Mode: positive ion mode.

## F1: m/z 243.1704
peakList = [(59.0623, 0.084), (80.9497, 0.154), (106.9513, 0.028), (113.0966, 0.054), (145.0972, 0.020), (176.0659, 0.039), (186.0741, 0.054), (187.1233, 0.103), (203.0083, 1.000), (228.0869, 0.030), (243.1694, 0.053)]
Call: Ion formula probably C12H23N2O3+. This ion alone may not settle the call. Much of the strong signal is not assigned to this ion. Retention time: 47 s.

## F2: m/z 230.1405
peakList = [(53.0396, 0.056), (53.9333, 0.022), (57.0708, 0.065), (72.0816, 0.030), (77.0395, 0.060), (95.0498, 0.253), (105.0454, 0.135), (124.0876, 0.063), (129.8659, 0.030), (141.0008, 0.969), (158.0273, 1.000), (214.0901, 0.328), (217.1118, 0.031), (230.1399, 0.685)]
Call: Low-mass fragments fit 124.0876 C6H10N3+, 105.0454 C6H5N2+, 95.0498 C6H7O+. Retention time: 166 s.

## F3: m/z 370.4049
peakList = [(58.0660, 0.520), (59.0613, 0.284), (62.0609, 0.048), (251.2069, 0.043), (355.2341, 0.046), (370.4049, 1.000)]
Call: Ion formula probably C24H52NO+. Retention time: 286 s.
Peak formulas, by exact mass: m/z 58.0660 C3H8N+; m/z 62.0609 C2H8NO+; m/z 370.4049 C24H52NO+ precursor

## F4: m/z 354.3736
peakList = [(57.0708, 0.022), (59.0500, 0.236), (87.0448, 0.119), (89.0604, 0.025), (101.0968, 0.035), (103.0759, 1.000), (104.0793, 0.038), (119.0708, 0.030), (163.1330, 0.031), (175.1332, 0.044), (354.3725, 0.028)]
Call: Low-mass fragments fit 103.0759 C5H11O2+, 87.0448 C4H7O2+. Retention time: 305 s.

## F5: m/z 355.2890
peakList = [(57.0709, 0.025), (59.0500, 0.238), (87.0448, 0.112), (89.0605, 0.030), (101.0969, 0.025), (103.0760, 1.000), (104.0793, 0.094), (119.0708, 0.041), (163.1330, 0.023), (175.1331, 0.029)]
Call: C17H40NO6+; most likely C17H36O6 as [M+NH4]+. No structure assigned. The selected precursor is its M+1 isotope peak. Retention time: 369 s.

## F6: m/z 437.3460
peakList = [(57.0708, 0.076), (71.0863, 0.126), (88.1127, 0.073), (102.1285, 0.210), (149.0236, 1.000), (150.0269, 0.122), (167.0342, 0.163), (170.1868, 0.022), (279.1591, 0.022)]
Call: Composition C26H46NO4+; not identified further. Class: Benzene and substituted derivatives. The selected precursor is its M+1 isotope peak. Retention time: 558 s.

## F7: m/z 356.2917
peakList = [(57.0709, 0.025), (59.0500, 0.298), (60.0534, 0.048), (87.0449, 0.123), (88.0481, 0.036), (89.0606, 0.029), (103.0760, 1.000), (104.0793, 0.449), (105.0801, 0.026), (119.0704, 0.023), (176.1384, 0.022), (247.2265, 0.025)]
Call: Low-mass fragments fit 103.0760 C5H11O2+, 87.0449 C4H7O2+. Retention time: 708 s.

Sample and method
Sample origin: Homo sapiens
Sample metadata: material: plasma; extract: chloroform/methanol (2:1); method: positive mode (ESI+)
Project: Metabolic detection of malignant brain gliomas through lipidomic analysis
